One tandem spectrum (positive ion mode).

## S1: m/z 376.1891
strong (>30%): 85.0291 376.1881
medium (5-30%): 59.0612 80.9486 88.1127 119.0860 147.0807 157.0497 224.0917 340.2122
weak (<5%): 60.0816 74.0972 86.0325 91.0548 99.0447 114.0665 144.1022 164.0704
Mass differences fit HCl to 340.2122. Small ions: 119.0860 C9H11+, 88.1127 C5H14N+, 85.0291 C4H5O2+, 59.0612 C2H7N2+. Elutes at 45 s.

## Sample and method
Organism: Homo sapiens
Preparation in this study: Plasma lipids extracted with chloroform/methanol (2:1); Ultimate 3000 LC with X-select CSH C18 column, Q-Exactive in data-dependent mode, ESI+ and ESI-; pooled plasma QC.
Run details: extract: chloroform/methanol (2:1); material: plasma
Study: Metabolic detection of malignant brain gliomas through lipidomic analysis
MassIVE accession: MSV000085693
